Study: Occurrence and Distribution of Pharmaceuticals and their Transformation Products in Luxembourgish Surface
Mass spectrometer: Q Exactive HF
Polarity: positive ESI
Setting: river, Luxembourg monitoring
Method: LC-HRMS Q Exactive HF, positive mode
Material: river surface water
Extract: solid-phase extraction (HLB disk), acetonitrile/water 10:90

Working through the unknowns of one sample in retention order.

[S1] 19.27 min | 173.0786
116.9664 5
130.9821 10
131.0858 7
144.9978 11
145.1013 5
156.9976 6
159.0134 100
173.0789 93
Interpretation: Best ion formula, uncertain: C6H14NaO4+. Another ion of the same compound would help confirm this.

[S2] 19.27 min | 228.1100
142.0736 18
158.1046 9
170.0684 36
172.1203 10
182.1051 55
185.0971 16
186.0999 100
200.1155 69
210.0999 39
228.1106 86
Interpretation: Ion formula C15H15O2+; adduct and structure open. The selected precursor is its M+1 isotope peak.

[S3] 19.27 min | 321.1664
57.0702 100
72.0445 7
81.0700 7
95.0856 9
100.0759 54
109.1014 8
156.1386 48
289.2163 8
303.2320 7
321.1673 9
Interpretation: Likely formula C14H28N2O2S2 ([M+H]+, ion C14H29N2O2S2+). Another ion of the same compound would help confirm this. (p = 0.75).
Fragment ions: 57.0702: C4H9+; 72.0445: C3H6NO+; 81.0700: C6H9+; 95.0856: C7H11+; 100.0759: C5H10NO+; 109.1014: C8H13+; 156.1386: C9H18NO+; 321.1673: precursor

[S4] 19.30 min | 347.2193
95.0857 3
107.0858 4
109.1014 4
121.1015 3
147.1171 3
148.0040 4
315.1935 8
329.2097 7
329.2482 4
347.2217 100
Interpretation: Best ion formula, uncertain: C19H32NaO4+. (p = 0.60).
Fragment ions: 95.0857: C7H11+; 107.0858: C8H11+; 109.1014: C8H13+; 121.1015: C9H13+; 147.1171: C11H15+; 315.1935: C18H28NaO3+ (CH4O lost); 329.2097: C19H30NaO3+ (H2O lost); 347.2217: precursor

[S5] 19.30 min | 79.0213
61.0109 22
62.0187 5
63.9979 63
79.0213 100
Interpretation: Dimethyl sulfoxide, C[S+](C)[O-]; C2H6OS, [M+H]+. No standard was run. (p = 0.90).
Ranked candidates for C2H6OS [M+H]+: Dimethyl sulfoxide, C[S+](C)[O-] 0.90; none of these 0.10
Fragment ions: 61.0109: C2H5S+ (H2O lost); 79.0213: precursor

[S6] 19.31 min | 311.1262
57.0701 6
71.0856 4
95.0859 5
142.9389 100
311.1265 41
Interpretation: Fragments with one fitting formula: 95.0859 C7H11+, 57.0701 C4H9+.

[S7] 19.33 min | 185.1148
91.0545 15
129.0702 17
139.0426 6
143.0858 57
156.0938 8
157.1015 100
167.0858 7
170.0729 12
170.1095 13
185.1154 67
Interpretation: Not annotated.

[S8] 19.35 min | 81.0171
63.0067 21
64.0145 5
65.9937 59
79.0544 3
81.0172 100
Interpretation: Neutral losses: H2O to 63.0067.

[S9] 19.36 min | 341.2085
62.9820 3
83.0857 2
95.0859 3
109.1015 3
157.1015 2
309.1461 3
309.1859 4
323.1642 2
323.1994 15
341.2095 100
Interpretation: Best ion formula, uncertain: C20H30NaO3+. (p = 0.69).
Fragment ions: 83.0857: C6H11+; 95.0859: C7H11+; 109.1015: C8H13+; 157.1015: C12H13+; 323.1994: C20H28NaO2+ (H2O lost); 341.2095: precursor

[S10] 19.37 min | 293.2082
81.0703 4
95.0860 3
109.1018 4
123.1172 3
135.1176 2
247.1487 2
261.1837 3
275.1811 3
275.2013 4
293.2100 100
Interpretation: Best ion formula, uncertain: C16H30NaO3+. Another ion of the same compound would help confirm this. (p = 0.77).
Fragment ions: 81.0703: C6H9+; 95.0860: C7H11+; 109.1018: C8H13+; 123.1172: C9H15+; 135.1176: C10H15+; 261.1837: C15H26NaO2+ (CH4O lost); 293.2100: precursor

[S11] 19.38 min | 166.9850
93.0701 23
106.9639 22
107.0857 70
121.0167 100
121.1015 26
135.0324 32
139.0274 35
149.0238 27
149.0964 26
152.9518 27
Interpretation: Likely inorganic or metal-containing ion. A better scan would help confirm this. (p = 0.78)

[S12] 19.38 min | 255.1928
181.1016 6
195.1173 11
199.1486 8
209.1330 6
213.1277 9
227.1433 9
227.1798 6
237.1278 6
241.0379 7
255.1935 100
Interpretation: Ion formula C13H28NaO3+; adduct and structure open. Another ion of the same compound would help confirm this.

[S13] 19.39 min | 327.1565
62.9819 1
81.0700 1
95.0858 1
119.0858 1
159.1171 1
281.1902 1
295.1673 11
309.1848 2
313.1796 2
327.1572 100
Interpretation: Best ion formula, uncertain: C18H24NaO4+. A better scan would help confirm this.

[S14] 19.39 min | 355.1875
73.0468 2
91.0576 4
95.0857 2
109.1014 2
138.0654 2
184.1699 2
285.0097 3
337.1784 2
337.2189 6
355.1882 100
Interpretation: Likely formula C20H28O4 ([M+Na]+, ion C20H28NaO4+).

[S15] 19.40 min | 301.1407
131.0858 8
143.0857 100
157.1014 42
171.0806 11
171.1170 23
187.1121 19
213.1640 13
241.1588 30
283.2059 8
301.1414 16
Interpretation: Best ion formula, uncertain: C16H22NaO4+. A better scan would help confirm this. (p = 0.81).
Fragment ions: 131.0858: C10H11+; 143.0857: C11H11+; 157.1014: C12H13+; 171.0806: C12H11O+; 171.1170: C13H15+; 187.1121: C13H15O+; 301.1414: precursor

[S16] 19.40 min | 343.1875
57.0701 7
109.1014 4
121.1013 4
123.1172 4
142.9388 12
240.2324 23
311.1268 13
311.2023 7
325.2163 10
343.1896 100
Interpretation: Fragments with one fitting formula: 123.1172 C9H15+, 121.1013 C9H13+, 109.1014 C8H13+, 57.0701 C4H9+.

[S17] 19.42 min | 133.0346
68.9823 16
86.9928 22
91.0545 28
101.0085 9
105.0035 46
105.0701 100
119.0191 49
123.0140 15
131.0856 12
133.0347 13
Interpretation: Probably not a sample metabolite as such: magnesium adduct ion, MgC3H9O4+. (p = 0.83)

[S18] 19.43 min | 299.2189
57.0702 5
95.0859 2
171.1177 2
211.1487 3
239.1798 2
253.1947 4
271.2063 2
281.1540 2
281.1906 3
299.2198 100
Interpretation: Fragments with one fitting formula: 95.0859 C7H11+, 57.0702 C4H9+.

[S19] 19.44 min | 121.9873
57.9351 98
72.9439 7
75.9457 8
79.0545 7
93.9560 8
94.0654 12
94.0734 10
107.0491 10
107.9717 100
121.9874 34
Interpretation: Likely inorganic or metal-containing ion. (p = 0.80)

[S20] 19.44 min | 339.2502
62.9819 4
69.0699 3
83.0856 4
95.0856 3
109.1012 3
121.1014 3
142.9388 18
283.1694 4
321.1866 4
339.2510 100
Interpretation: Best ion formula, uncertain: C18H36NaO4+.

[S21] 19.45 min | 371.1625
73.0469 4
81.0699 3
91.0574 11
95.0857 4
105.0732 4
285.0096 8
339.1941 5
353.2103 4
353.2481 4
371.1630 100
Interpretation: Best ion formula, uncertain: C20H28KO4+.

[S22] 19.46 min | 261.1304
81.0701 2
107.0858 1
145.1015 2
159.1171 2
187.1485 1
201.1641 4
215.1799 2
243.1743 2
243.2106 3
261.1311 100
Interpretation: Fragments with one fitting formula: 159.1171 C12H15+, 145.1015 C11H13+, 107.0858 C8H11+, 81.0701 C6H9+.

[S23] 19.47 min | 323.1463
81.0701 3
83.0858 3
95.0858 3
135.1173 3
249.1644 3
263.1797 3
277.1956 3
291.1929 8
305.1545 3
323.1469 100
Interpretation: Best ion formula, uncertain: C15H24NaO6+. (p = 0.57).
Fragment ions: 81.0701: C6H9+; 83.0858: C6H11+; 95.0858: C7H11+; 135.1173: C10H15+; 323.1469: precursor

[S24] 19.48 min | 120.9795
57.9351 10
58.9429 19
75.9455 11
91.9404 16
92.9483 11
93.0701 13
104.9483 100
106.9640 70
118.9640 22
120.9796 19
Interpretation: Likely inorganic or metal-containing ion. (p = 0.80)

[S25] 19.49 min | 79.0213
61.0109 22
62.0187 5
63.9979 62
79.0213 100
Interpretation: Dimethyl sulfoxide, C[S+](C)[O-]; C2H6OS, [M+H]+. No standard was run. (p = 0.90).
Ranked candidates for C2H6OS [M+H]+: Dimethyl sulfoxide, C[S+](C)[O-] 0.90; none of these 0.10
Fragment ions: 61.0109: C2H5S+ (H2O lost); 79.0213: precursor

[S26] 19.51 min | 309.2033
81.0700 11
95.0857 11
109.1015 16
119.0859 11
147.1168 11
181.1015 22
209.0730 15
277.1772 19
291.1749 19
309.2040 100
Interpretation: Best ion formula, uncertain: C16H30NaO4+. A better scan would help confirm this. (p = 0.74).
Ranked candidates for C16H30O4 [M+Na]+: 2,2,4-Trimethyl-1,3-pentadienol diisobutyrate, CC(C)C(=O)OCC(C)(C)C(OC(=O)C(C)C)C(C)C 0.11; 3-butanoyloxydodecanoic acid, CCCCCCCCCC(CC(=O)O)OC(=O)CCC 0.04; (3-butanoyloxy-2,2,4-trimethylpentyl) butanoate, CCCC(=O)OCC(C)(C)C(OC(=O)CCC)C(C)C 0.03; none of these 0.82
Fragment ions: 81.0700: C6H9+; 95.0857: C7H11+; 109.1015: C8H13+; 119.0859: C9H11+; 147.1168: C11H15+; 277.1772: C15H26NaO3+ (CH4O lost); 309.2040: precursor

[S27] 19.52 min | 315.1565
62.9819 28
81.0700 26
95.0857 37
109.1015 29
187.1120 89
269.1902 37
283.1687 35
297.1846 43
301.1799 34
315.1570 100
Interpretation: Best ion formula, uncertain: C17H24NaO4+. (p = 0.85).
Ranked candidates for C17H24O4 [M+Na]+: CC(=O)OC1CCC(C)(C)C2CC=C(C=O)C(C=O)C12C 0.10; none of these 0.90
Fragment ions: 81.0700: C6H9+; 95.0857: C7H11+; 109.1015: C8H13+; 187.1120: C13H15O+; 315.1570: precursor

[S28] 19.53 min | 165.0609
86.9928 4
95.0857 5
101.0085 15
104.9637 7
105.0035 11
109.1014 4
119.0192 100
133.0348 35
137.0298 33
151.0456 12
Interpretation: Probably not a sample metabolite as such: magnesium adduct ion, MgC4H13O5+. (p = 0.79)

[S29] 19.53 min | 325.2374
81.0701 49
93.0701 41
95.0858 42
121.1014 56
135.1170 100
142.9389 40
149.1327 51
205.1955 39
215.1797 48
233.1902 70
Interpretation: Likely the lipid MG 16:3 (C19H32O4, [M+H]+). (p = 0.86).
Fragment ions: 81.0701: C6H9+; 93.0701: C7H9+; 95.0858: C7H11+; 121.1014: C9H13+; 135.1170: C10H15+; 149.1327: C11H17+; 205.1955: C15H25+; 215.1797: C16H23+; 233.1902: C16H25O+ (C3H8O3 lost)

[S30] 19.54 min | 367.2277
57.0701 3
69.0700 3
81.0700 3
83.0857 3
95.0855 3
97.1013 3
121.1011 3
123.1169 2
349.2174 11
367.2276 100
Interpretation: Best ion formula, uncertain: C24H31O3+. A better scan would help confirm this. (p = 0.77).
Fragment ions: 57.0701: C4H9+; 69.0700: C5H9+; 81.0700: C6H9+; 83.0857: C6H11+; 95.0855: C7H11+; 97.1013: C7H13+; 121.1011: C9H13+; 123.1169: C9H15+; 349.2174: C24H29O2+ (H2O lost); 367.2276: precursor

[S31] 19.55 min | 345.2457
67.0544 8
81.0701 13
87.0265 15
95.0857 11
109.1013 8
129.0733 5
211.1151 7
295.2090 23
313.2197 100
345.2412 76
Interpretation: Ranked ion formulas (unconfirmed): C19H37O3S+ (score 0.65, explains 81%). Assuming C19H37O3S+: peaks explained: 313.2197 C18H33O2S+, 295.2090 C18H31OS+, 129.0733 C7H13S+, 109.1013 C8H13+, 95.0857 C7H11+, 87.0265 C4H7S+, 81.0701 C6H9+, 67.0544 C5H7+. Neutral losses: CH4O to 313.2197.

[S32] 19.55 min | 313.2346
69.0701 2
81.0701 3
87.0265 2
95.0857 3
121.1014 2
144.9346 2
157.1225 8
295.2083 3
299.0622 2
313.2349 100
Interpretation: Possibly a dimer of the ion at 157.1225. Fragments with one fitting formula: 95.0857 C7H11+, 81.0701 C6H9+, 69.0701 C5H9+.

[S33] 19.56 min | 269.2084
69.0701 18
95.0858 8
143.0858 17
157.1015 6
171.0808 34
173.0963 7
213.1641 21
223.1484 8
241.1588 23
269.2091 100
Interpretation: Best ion formula, uncertain: C14H30NaO3+. Another ion of the same compound would help confirm this.

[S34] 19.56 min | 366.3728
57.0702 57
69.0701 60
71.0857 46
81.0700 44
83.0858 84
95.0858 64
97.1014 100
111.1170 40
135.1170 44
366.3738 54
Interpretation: Likely formula C24H47NO ([M+H]+, ion C24H48NO+). (p = 0.93).
Fragment ions: 57.0702: C4H9+; 69.0701: C5H9+; 71.0857: C5H11+; 81.0700: C6H9+; 83.0858: C6H11+; 95.0858: C7H11+; 97.1014: C7H13+; 111.1170: C8H15+; 135.1170: C10H15+; 366.3738: precursor
